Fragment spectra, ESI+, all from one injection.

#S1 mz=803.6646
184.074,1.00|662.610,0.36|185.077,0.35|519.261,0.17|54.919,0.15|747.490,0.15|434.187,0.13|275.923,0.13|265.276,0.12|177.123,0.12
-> Ion formula probably C45H92N2O7P+. Retention 8.2 min.

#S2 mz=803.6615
184.073,1.00 <C5H15NO4P+>|661.608,0.16|136.062,0.13|584.550,0.12|366.294,0.12|496.104,0.12|93.067,0.11 <C2H9N2O2+>|353.140,0.10|644.313,0.10|496.347,0.10
-> Tentatively the lipid SM 40:0;O4 (C45H93N2O8P, [M+H-H2O]+). Estimated probability 0.58. Retention 7.8 min.

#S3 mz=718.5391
421.234,1.00 <C20H38O7P+>|422.232,0.29 <C19H37NO7P+>|321.138,0.19|575.496,0.17|343.227,0.13|578.533,0.13|422.327,0.12 <C25H44NO4+>|83.086,0.12 <C6H11+>|577.519,0.12 <C37H69O4+>|237.228,0.12
-> Ion formula probably C39H77NO8P+. Estimated probability 0.84. Retention 7.2 min.

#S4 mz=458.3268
270.184,1.00 <C18H24NO+>|271.189,0.17|458.325,0.14 <C28H44NO4+ (precursor)>|185.084,0.08|97.102,0.08 <C7H13+>|293.173,0.08 <C17H25O4+>|178.132,0.07|219.148,0.07|412.293,0.07|205.014,0.06
-> Ion formula probably C28H44NO4+. Estimated probability 0.55. Retention 7.7 min.

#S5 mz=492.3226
363.168,1.00 <C22H23N2O3+>|307.109,0.50 <C18H15N2O3+>|419.235,0.50 <C26H31N2O3+ (C4H11N lost)>|251.046,0.32|308.173,0.19 <C19H22N3O+>|364.179,0.17|289.066,0.16|211.075,0.15 <C14H11O2+>|422.686,0.15|221.991,0.14
-> Ion formula probably C30H42N3O3+. Estimated probability 0.70. Retention 8.3 min.

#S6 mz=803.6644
184.073,1.00 <C5H15NO4P+>|186.075,0.25|661.612,0.22|316.907,0.14|397.379,0.14 <C24H49N2O2+>|300.996,0.13|99.002,0.13|427.293,0.13|739.982,0.12|384.386,0.11 <C24H50NO2+>
-> Ion formula probably C45H92N2O7P+. Retention 8.0 min.

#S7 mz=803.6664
184.073,1.00 <C5H15NO4P+>|662.599,0.10|413.221,0.10|415.223,0.09|661.607,0.09|184.111,0.08|411.232,0.07|185.074,0.07|242.210,0.07 <C14H28NO2+>|465.379,0.06
-> Likely formula C45H91N2O7P ([M+H]+, ion C45H92N2O7P+). Estimated probability 0.73. Retention 8.5 min.

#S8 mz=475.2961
251.046,1.00 <C12H12O4P+>|307.108,0.83 <C16H20O4P+>|363.171,0.50 <C20H28O4P+>|364.176,0.28|252.043,0.24|308.115,0.16|255.074,0.12|309.116,0.11|308.151,0.10|123.121,0.09
-> Ion formula probably C28H44O4P+. Class: Organic phosphoric acids and derivatives. Estimated probability 0.61. Retention 8.2 min.
Ranked candidates for C28H43O4P [M+H]+: bis(4-tert-butylphenyl) 2-ethylhexyl phosphate, CCCCC(CC)COP(=O)(Oc1ccc(C(C)(C)C)cc1)Oc1ccc(C(C)(C)C)cc1 0.14; CC(C)(C)CC(C)(C)c1ccc(OP(=O)(O)Oc2ccc(C(C)(C)CC(C)(C)C)cc2)cc1 0.13; bis(2,4-ditert-butylphenyl) hydrogen phosphate, CC(C)(C)c1ccc(OP(=O)(O)Oc2ccc(C(C)(C)C)cc2C(C)(C)C)c(C(C)(C)C)c1 0.04; none of these 0.69

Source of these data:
Species named by the depositors: Homo sapiens
Mass spectrometer: maXis
Preparation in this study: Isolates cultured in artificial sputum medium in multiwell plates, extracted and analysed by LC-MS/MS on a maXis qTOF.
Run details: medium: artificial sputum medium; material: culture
Data set: CF Strains ASM Media
Repository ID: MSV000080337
